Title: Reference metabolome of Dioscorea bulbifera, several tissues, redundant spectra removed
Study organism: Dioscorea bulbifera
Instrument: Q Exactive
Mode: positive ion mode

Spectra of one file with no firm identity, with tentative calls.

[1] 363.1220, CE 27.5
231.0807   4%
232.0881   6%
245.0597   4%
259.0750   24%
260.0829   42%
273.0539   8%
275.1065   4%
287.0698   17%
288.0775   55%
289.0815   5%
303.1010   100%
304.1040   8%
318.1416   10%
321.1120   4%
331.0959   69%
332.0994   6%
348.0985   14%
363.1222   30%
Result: Ion C22H19O5+, likely [M+H]+ of C22H18O5; structure open.
Annotated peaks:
- 245.0597: C17H9O2+
- 259.0750: C18H11O2+
- 260.0829: C18H12O2+•
- 287.0698: C19H11O3+
- 288.0775: C19H12O3+•
- 303.1010: C20H15O3+
- 321.1120: C20H17O4+
- 331.0959: C21H15O4+
- 348.0985: C21H16O5+•
- 363.1222: C22H19O5+ (precursor)

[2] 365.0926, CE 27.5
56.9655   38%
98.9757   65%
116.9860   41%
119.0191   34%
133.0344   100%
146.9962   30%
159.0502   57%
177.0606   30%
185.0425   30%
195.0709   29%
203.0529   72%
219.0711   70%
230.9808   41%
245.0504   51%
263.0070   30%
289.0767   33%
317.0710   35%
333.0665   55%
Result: Mass differences fit CH4O to 333.0665. Formula: undetermined. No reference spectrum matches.

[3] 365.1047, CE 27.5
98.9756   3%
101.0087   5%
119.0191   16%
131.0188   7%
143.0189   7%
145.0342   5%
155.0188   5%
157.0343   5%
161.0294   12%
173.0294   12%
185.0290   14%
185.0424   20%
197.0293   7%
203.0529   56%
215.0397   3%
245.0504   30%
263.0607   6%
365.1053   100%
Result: Ion C12H22NaO11+, likely [M+Na]+ of C12H22O11; structure open.
Annotated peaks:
- 143.0189: C2H7O7+
- 155.0188: C3H7O7+
- 157.0343: C3H9O7+
- 173.0294: C3H9O8+
- 185.0290: C4H9O8+
- 185.0424: C6H10NaO5+
- 197.0293: C5H9O8+
- 203.0529: C6H12NaO6+
- 215.0397: C5H11O9+
- 245.0504: C6H13O10+
- 263.0607: C6H15O11+
- 365.1053: C12H22NaO11+ (precursor)

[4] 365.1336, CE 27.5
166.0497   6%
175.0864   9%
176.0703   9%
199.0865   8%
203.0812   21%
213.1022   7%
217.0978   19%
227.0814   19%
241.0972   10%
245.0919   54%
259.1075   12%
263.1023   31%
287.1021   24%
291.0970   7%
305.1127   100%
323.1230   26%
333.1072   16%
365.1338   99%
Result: Ion C17H21N2O7+, likely [M+H]+ of C17H20N2O7; structure open.
Annotated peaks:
- 166.0497: C8H8NO3+
- 175.0864: C10H11N2O+
- 176.0703: C10H10NO2+
- 199.0865: C12H11N2O+
- 203.0812: C11H11N2O2+
- 213.1022: C13H13N2O+
- 217.0978: C12H13N2O2+
- 227.0814: C13H11N2O2+
- 241.0972: C14H13N2O2+
- 245.0919: C13H13N2O3+
- 259.1075: C14H15N2O3+
- 263.1023: C13H15N2O4+
- 287.1021: C15H15N2O4+
- 291.0970: C14H15N2O5+
- 305.1127: C15H17N2O5+
- 323.1230: C15H19N2O6+
- 333.1072: C16H17N2O6+
- 365.1338: C17H21N2O7+ (precursor)

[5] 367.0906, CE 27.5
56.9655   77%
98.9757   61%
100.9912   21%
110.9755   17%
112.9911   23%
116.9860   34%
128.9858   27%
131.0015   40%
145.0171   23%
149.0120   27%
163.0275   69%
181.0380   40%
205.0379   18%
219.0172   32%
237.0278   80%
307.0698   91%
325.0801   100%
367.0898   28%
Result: Reads as calcium adduct ion (CaC12H23O10+).

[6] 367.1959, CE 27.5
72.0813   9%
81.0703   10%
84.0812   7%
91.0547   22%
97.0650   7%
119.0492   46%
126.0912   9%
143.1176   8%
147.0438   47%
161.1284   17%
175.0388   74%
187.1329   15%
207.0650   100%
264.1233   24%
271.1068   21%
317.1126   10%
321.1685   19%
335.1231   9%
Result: Mass differences fit C6H12O6 to 187.1329. Low-mass fragments fit 161.1284 C7H17N2O2+, 143.1176 C7H15N2O+, 126.0912 C7H12NO+, 97.0650 C6H9O+, 91.0547 C7H7+, 84.0812 C5H10N+, 81.0703 C6H9+, 72.0813 C4H10N+. Formula: undetermined. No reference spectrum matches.

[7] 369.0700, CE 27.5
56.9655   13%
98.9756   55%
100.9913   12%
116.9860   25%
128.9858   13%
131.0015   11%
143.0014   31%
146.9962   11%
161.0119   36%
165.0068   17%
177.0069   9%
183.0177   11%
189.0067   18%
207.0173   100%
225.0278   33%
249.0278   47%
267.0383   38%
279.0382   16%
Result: Reads as calcium adduct ion (CaC11H21O11+).

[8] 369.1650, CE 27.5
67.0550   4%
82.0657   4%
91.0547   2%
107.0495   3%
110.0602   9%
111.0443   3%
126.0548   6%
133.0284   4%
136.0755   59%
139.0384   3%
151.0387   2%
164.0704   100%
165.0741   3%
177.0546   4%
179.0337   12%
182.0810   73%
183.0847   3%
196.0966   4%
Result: Ranked ion formulas (unconfirmed): C17H25N2O7+ (91% of fragment height). Under C17H25N2O7+: assigned ions: 196.0966 C10H14NO3+, 182.0810 C9H12NO3+, 179.0337 C9H7O4+, 164.0704 C9H10NO2+, 136.0755 C8H10NO+, 126.0548 C6H8NO2+, 110.0602 C6H8NO+, 82.0657 C5H8N+. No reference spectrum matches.

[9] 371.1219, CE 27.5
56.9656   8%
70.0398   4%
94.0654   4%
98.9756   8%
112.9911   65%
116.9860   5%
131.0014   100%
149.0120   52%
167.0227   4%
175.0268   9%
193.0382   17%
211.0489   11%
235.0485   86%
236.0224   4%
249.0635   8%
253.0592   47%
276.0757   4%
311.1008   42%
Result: Reads as calcium adduct ion (CaC12H27O10+).

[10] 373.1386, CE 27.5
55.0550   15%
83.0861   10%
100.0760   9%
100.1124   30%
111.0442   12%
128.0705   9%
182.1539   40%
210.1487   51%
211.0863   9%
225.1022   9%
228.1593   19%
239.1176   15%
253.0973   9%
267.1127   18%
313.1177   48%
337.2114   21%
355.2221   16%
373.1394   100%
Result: Mass differences fit C2H4O2 to 313.1177, C6H10O5 to 211.0863. Low-mass fragments fit 128.0705 C6H10NO2+, 111.0442 C6H7O2+, 100.1124 C6H14N+, 100.0760 C5H10NO+, 83.0861 C6H11+. Formula: undetermined. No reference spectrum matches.

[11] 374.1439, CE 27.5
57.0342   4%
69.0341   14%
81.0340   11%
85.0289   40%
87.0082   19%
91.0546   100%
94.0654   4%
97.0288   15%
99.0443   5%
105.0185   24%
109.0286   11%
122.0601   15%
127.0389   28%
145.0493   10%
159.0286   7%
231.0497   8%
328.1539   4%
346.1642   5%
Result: Tentatively O=C(O)CC(=O)OCC1OC(OCc2ccccc2)C(O)C(O)C1O or a related isomer (C16H20O9, [M+NH4]+).
Annotated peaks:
- 69.0341: C4H5O+
- 81.0340: C5H5O+
- 85.0289: C4H5O2+
- 87.0082: C3H3O3+
- 91.0546: C7H7+
- 97.0288: C5H5O2+
- 99.0443: C5H7O2+
- 105.0185: C3H5O4+
- 109.0286: C6H5O2+
- 127.0389: C6H7O3+
- 145.0493: C6H9O4+
- 159.0286: C6H7O5+
- 231.0497: C9H11O7+
Structure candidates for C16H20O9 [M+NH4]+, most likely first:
- 0.55 O=C(O)CC(=O)OCC1OC(OCc2ccccc2)C(O)C(O)C1O
- 0.45 not listed

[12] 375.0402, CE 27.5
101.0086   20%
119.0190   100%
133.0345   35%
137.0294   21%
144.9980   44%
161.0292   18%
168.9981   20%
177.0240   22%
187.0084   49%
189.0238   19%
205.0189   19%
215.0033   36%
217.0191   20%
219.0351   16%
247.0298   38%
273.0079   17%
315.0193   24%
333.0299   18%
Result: Mass differences fit C2H2O to 333.0299, C2H4O2 to 315.0193. Formula: undetermined. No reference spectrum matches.

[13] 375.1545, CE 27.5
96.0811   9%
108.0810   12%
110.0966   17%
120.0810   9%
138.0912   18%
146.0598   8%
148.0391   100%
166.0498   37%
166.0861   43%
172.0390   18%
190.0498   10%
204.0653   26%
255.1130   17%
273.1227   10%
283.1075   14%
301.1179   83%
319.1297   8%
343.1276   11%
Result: Ion C19H23N2O6+, likely [M+H]+ of C19H22N2O6; structure open.
Annotated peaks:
- 96.0811: C6H10N+
- 108.0810: C7H10N+
- 110.0966: C7H12N+
- 120.0810: C8H10N+
- 138.0912: C8H12NO+
- 146.0598: C9H8NO+
- 148.0391: C8H6NO2+
- 166.0498: C8H8NO3+
- 166.0861: C9H12NO2+
- 172.0390: C10H6NO2+
- 190.0498: C10H8NO3+
- 204.0653: C11H10NO3+
- 255.1130: C15H15N2O2+
- 273.1227: C15H17N2O3+
- 283.1075: C16H15N2O3+
- 301.1179: C16H17N2O4+
- 319.1297: C16H19N2O5+
- 343.1276: C18H19N2O5+

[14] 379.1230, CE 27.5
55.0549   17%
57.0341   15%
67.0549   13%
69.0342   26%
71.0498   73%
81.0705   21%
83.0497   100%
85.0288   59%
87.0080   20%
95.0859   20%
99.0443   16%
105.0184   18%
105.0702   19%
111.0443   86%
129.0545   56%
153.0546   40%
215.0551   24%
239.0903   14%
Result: Best ion formula, uncertain: C15H23O11+.
Annotated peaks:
- 55.0549: C4H7+
- 57.0341: C3H5O+
- 67.0549: C5H7+
- 69.0342: C4H5O+
- 71.0498: C4H7O+
- 81.0705: C6H9+
- 83.0497: C5H7O+
- 85.0288: C4H5O2+
- 87.0080: C3H3O3+
- 95.0859: C7H11+
- 99.0443: C5H7O2+
- 105.0184: C3H5O4+
- 105.0702: C8H9+
- 111.0443: C6H7O2+
- 129.0545: C6H9O3+
- 153.0546: C8H9O3+
- 215.0551: C9H11O6+
- 239.0903: C12H15O5+

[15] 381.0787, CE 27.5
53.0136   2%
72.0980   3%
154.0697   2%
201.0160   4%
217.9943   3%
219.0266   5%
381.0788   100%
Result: Best ion formula, uncertain: C15H18NaO10+.

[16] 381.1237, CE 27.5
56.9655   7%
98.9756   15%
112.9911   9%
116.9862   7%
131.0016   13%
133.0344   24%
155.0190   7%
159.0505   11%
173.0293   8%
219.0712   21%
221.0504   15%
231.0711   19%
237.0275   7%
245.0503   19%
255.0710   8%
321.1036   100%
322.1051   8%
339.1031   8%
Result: Mass differences fit C2H4O2 to 321.1036, C6H10O5 to 219.0712. Formula: undetermined. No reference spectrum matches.

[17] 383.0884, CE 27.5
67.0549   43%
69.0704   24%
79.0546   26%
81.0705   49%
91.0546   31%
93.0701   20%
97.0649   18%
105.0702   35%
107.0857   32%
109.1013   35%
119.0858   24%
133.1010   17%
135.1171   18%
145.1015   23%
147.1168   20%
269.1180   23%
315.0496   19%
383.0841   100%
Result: Low-mass fragments fit 147.1168 C11H15+, 145.1015 C11H13+, 135.1171 C10H15+, 133.1010 C10H13+, 119.0858 C9H11+, 109.1013 C8H13+, 107.0857 C8H11+, 105.0702 C8H9+, 97.0649 C6H9O+, 93.0701 C7H9+, 91.0546 C7H7+, 81.0705 C6H9+, 79.0546 C6H7+, 69.0704 C5H9+. Formula: undetermined. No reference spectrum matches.

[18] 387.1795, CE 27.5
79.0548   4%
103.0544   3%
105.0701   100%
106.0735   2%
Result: Best ion formula, uncertain: C22H27O6+.
Annotated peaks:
- 105.0701: C8H9+

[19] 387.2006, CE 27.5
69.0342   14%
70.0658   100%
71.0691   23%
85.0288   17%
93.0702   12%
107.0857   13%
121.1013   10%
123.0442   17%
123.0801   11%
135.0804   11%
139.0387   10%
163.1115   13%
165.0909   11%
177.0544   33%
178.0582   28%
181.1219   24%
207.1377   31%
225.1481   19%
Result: Mass differences fit C6H10O5 to 225.1481, C6H12O6 to 207.1377. Low-mass fragments fit 163.1115 C11H15O+, 139.0387 C7H7O3+, 135.0804 C9H11O+, 123.0801 C8H11O+, 123.0442 C7H7O2+, 121.1013 C9H13+, 107.0857 C8H11+, 93.0702 C7H9+, 85.0288 C4H5O2+. Formula: undetermined. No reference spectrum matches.

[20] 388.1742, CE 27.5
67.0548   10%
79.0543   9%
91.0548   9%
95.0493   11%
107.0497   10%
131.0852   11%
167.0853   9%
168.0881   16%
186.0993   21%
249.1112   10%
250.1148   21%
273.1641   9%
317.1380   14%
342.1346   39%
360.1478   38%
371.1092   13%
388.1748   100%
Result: Low-mass fragments fit 168.0881 C6H10N5O+, 131.0852 C10H11+, 107.0497 C7H7O+, 95.0493 C6H7O+, 91.0548 C7H7+, 79.0543 C6H7+, 67.0548 C5H7+. Formula: undetermined. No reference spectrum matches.

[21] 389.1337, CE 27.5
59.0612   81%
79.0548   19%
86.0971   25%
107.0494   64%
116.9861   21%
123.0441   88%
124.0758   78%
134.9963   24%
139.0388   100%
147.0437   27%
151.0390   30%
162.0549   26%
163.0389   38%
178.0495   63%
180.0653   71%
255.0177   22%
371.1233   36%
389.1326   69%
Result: Best ion formula, uncertain: C19H21N2O7+.
Annotated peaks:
- 59.0612: C2H7N2+
- 79.0548: C6H7+
- 86.0971: C5H12N+
- 107.0494: C7H7O+
- 123.0441: C7H7O2+
- 124.0758: C7H10NO+
- 139.0388: C7H7O3+
- 147.0437: C9H7O2+
- 151.0390: C8H7O3+
- 162.0549: C9H8NO2+
- 163.0389: C9H7O3+
- 178.0495: C9H8NO3+
- 180.0653: C9H10NO3+
- 371.1233: C19H19N2O6+
- 389.1326: C19H21N2O7+ (precursor)

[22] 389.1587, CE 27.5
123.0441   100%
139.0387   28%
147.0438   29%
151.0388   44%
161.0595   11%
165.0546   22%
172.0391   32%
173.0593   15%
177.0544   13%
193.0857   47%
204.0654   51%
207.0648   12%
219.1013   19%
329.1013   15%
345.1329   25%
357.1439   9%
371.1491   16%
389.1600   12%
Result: Ion C21H25O7+, likely [M+H]+ of C21H24O7; structure open.
Annotated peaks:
- 123.0441: C7H7O2+
- 139.0387: C7H7O3+
- 147.0438: C9H7O2+
- 151.0388: C8H7O3+
- 161.0595: C10H9O2+
- 165.0546: C9H9O3+
- 173.0593: C11H9O2+
- 177.0544: C10H9O3+
- 193.0857: C11H13O3+
- 207.0648: C11H11O4+
- 219.1013: C13H15O3+
- 329.1013: C18H17O6+
- 345.1329: C19H21O6+
- 371.1491: C21H23O6+
- 389.1600: C21H25O7+ (precursor)

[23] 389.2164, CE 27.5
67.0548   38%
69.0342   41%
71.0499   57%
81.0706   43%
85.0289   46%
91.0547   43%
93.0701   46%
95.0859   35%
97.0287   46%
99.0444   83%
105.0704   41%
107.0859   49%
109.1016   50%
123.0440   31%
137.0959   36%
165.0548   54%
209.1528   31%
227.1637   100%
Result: Mass differences fit C6H10O5 to 227.1637, C6H12O6 to 209.1528. Low-mass fragments fit 137.0959 C9H13O+, 123.0440 C7H7O2+, 109.1016 C8H13+, 107.0859 C8H11+, 105.0704 C8H9+, 99.0444 C5H7O2+, 97.0287 C5H5O2+, 95.0859 C7H11+, 93.0701 C7H9+, 91.0547 C7H7+, 85.0289 C4H5O2+, 67.0548 C5H7+. Formula: undetermined. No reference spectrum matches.

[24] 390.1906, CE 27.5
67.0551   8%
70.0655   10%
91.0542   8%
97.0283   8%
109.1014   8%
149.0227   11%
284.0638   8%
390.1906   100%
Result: Best ion formula, uncertain: C21H28NO6+.
Annotated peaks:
- 67.0551: C5H7+
- 70.0655: C4H8N+
- 91.0542: C7H7+
- 97.0283: C5H5O2+
- 109.1014: C8H13+
- 149.0227: C8H5O3+
- 390.1906: C21H28NO6+ (precursor)

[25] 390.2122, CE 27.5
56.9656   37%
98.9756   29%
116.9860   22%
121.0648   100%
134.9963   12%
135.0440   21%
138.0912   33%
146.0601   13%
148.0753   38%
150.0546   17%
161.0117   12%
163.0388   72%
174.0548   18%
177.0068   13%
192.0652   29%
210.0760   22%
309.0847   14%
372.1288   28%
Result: Low-mass fragments fit 138.0912 C8H12NO+, 121.0648 C8H9O+. Formula: undetermined. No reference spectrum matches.
